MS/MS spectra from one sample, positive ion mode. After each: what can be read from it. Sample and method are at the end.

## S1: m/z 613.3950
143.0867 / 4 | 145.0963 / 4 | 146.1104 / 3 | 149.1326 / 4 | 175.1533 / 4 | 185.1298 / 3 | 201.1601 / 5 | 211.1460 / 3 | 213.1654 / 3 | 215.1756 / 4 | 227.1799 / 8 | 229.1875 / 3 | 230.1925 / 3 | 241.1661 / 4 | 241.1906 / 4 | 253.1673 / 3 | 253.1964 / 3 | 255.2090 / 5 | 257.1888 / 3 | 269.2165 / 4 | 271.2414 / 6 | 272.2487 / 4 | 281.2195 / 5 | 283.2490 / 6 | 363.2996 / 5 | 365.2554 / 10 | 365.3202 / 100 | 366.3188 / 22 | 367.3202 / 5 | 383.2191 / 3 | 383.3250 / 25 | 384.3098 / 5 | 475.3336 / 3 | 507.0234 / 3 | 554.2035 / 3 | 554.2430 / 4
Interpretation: Composition C33H57O10+; not identified further. This scan alone may not settle the call. Some main peaks are unassigned, so the spectrum may be mixed. tR 5.0 min.

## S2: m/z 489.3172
107.0855 / 4 "C8H11+" | 109.1057 / 4 | 130.0463 / 4 | 145.1045 / 4 | 148.0001 / 2 | 196.0701 / 2 | 255.9925 / 3 | 317.8945 / 3 | 326.8629 / 3 | 425.1552 / 3 | 427.3156 / 87 "C26H44NaO3+ (loss of CH2O3)" | 428.3151 / 21 | 429.3227 / 5 | 443.3082 / 14 "C26H44NaO4+ (loss of CH2O2)" | 444.3203 / 3 | 445.3326 / 9 | 446.3170 / 3 | 462.3244 / 5 | 468.3345 / 3 | 471.2229 / 8 | 471.3012 / 88 | 472.3139 / 25 | 473.3001 / 6 | 489.3169 / 100 "C27H46NaO6+ (precursor)"
Interpretation: Likely formula C27H46O6 ([M+Na]+, ion C27H46NaO6+). Class: Steroids and steroid derivatives. This scan alone may not settle the call. tR 5.2 min.

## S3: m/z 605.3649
109.0785 / 4 | 124.9338 / 5 | 157.0047 / 3 | 162.0325 / 4 | 163.0007 / 5 "C6H4NaO4+" | 182.9525 / 3 | 184.0795 / 3 | 199.0201 / 45 "C6H8NaO6+" | 200.0208 / 7 | 217.0273 / 14 | 220.0261 / 4 | 257.2073 / 4 | 337.1904 / 3 | 429.2287 / 4 | 429.3317 / 100 "C26H46NaO3+" | 430.3419 / 30 | 431.3377 / 8 | 437.1638 / 3 | 447.3386 / 21 | 448.3364 / 11 | 465.3202 / 3 | 471.2765 / 4 | 471.3276 / 4 | 587.3198 / 5 | 605.3680 / 65 "C32H54NaO9+ (precursor)"
Interpretation: Likely formula C32H54O9 ([M+Na]+, ion C32H54NaO9+). This ion alone may not settle the call. tR 5.4 min.

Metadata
Source given for the study: animalia
MS platform: maXis
Preparation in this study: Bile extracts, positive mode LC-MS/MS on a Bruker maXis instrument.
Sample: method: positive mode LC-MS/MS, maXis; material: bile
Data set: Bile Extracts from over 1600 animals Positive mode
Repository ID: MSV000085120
